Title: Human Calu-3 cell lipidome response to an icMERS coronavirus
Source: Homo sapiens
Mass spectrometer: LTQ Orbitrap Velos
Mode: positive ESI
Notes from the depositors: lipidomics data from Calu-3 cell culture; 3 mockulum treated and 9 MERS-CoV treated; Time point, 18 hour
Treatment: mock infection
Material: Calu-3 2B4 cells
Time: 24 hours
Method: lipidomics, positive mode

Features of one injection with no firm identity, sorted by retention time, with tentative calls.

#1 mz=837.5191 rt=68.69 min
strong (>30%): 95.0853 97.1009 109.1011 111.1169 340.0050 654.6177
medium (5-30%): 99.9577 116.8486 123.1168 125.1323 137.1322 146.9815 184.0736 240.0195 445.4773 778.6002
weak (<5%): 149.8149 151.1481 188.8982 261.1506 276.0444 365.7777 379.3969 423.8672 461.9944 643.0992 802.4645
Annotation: Small ions: 137.1322 C10H17+, 125.1323 C9H17+, 123.1168 C9H15+, 111.1169 C8H15+, 109.1011 C8H13+, 97.1009 C7H13+, 95.0853 C7H11+. No formula scored well. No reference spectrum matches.

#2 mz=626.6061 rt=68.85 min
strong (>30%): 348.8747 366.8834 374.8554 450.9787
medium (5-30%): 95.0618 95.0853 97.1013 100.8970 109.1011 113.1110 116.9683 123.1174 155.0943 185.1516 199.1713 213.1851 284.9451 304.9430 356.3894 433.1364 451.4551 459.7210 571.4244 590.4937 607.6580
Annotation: Ion formula probably C39H80NO4+. This scan alone may not settle the call. Some main peaks are unassigned, so the spectrum may be mixed.

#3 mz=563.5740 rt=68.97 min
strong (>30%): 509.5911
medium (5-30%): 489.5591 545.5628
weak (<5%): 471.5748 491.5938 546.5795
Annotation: Reads as inorganic or metal-containing ion. This scan alone may not settle the call. Confidence 0.78.

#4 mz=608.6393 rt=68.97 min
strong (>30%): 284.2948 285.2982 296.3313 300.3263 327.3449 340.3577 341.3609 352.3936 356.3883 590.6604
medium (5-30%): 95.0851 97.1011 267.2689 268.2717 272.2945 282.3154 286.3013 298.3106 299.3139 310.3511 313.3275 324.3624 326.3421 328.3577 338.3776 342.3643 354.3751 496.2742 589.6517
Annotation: Small ions: 97.1011 C7H13+, 95.0851 C7H11+. No formula scored well. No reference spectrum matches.

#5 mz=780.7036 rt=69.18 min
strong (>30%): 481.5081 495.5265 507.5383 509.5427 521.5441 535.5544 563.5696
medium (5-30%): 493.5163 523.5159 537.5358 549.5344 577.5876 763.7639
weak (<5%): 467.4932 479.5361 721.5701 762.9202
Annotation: Composition C48H94NO6+; not identified further. This scan alone may not settle the call.

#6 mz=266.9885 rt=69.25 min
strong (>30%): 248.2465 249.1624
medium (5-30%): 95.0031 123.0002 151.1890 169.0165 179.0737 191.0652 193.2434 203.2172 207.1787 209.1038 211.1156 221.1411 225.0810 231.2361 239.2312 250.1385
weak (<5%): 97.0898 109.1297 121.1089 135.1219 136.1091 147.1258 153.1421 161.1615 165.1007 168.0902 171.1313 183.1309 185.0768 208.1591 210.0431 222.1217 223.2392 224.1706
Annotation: Reads as inorganic or metal-containing ion. This scan alone may not settle the call. Confidence 0.78.

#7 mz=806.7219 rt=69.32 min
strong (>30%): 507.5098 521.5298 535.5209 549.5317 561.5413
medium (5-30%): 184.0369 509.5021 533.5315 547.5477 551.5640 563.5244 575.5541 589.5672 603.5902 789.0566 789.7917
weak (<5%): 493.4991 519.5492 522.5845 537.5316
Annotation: Composition C50H96NO6+; not identified further. This scan alone may not settle the call.

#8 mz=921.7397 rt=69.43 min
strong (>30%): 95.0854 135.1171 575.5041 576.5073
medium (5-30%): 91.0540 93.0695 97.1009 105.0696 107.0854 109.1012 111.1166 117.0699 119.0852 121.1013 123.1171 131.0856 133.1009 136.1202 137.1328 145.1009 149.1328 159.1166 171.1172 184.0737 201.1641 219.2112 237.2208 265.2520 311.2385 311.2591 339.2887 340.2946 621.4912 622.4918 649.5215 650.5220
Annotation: Small ions: 171.1172 C13H15+, 159.1166 C12H15+, 149.1328 C11H17+, 145.1009 C11H13+, 137.1328 C10H17+, 135.1171 C10H15+, 133.1009 C10H13+, 131.0856 C10H11+, 123.1171 C9H15+, 121.1013 C9H13+, 119.0852 C9H11+, 117.0699 C9H9+, 111.1166 C8H15+, 109.1012 C8H13+, 107.0854 C8H11+, 105.0696 C8H9+, 97.1009 C7H13+, 95.0854 C7H11+, 93.0695 C7H9+, 91.0540 C7H7+. No formula scored well. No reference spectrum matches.

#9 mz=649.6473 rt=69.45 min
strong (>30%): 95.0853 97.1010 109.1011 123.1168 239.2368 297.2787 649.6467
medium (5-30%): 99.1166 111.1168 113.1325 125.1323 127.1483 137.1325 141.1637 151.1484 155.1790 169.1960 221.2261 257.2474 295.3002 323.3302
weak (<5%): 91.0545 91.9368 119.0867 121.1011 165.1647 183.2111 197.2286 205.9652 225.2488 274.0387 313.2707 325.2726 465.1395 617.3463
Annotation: Ranked ion formulas (unconfirmed): C43H85O3+ (98% of fragment height). Top candidate: [M+H]+ of C43H84O3. Assuming C43H85O3+: fragments: 323.3302 C22H43O+, 297.2787 C19H37O2+, 295.3002 C20H39O+, 257.2474 C16H33O2+, 239.2368 C16H31O+, 221.2261 C16H29+, 183.2111 C13H27+, 169.1960 C12H25+, 165.1647 C12H21+, 155.1790 C11H23+, 151.1484 C11H19+, 141.1637 C10H21+, 137.1325 C10H17+, 127.1483 C9H19+, 125.1323 C9H17+, 123.1168 C9H15+, 121.1011 C9H13+, 113.1325 C8H17+, 111.1168 C8H15+, 109.1011 C8H13+, 99.1166 C7H15+, 97.1010 C7H13+, 95.0853 C7H11+, 91.0545 C7H7+. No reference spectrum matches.

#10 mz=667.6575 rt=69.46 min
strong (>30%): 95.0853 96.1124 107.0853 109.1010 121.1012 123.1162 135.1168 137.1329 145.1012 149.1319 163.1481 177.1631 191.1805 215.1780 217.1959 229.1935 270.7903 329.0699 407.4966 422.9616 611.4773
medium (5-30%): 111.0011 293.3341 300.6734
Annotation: Ion formula probably C43H87O4+. This scan alone may not settle the call. Confidence 0.74.
Assigned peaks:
95.0853 = C7H11+
107.0853 = C8H11+
109.1010 = C8H13+
121.1012 = C9H13+
123.1162 = C9H15+
135.1168 = C10H15+
137.1329 = C10H17+
145.1012 = C11H13+
149.1319 = C11H17+
163.1481 = C12H19+
177.1631 = C13H21+
191.1805 = C14H23+
217.1959 = C16H25+

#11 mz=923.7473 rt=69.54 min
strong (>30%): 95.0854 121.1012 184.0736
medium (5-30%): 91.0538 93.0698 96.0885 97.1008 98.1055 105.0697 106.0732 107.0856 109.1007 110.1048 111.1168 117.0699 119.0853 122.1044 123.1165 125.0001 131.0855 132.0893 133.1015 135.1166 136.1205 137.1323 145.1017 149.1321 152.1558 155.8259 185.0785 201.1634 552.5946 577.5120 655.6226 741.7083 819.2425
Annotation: Small ions: 149.1321 C11H17+, 145.1017 C11H13+, 137.1323 C10H17+, 135.1166 C10H15+, 133.1015 C10H13+, 131.0855 C10H11+, 123.1165 C9H15+, 121.1012 C9H13+, 119.0853 C9H11+, 117.0699 C9H9+, 111.1168 C8H15+, 109.1007 C8H13+, 107.0856 C8H11+, 105.0697 C8H9+, 97.1008 C7H13+, 95.0854 C7H11+, 93.0698 C7H9+, 91.0538 C7H7+. Possible markers: 91.0538 (benzyl or tropylium). No formula scored well. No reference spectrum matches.

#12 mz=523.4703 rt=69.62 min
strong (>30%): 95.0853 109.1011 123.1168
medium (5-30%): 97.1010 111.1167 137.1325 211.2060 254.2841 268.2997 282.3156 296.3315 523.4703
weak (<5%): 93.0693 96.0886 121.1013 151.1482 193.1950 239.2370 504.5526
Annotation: Ion formula probably C33H63O4+.
Assigned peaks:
95.0853 = C7H11+
97.1010 = C7H13+
109.1011 = C8H13+
111.1167 = C8H15+
123.1168 = C9H15+
137.1325 = C10H17+
211.2060 = C14H27O+
239.2370 = C16H31O+
523.4703 = precursor

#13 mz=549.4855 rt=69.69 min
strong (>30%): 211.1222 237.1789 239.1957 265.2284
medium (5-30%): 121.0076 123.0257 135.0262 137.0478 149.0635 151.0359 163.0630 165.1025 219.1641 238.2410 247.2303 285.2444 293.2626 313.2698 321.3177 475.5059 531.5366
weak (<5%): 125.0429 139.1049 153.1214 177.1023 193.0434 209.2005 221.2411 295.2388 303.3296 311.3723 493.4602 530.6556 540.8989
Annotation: Ion formula probably C35H65O4+. This scan alone may not settle the call.

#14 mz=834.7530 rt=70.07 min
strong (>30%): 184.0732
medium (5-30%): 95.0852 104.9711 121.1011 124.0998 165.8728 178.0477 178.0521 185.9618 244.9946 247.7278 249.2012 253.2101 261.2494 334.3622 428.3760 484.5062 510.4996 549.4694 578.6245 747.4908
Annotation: Small ions: 121.1011 C9H13+, 95.0852 C7H11+. No formula scored well. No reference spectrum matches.

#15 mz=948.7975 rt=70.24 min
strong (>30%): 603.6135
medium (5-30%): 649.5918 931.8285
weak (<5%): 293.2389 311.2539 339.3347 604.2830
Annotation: Ion formula probably C61H106NO6+. This scan alone may not settle the call.
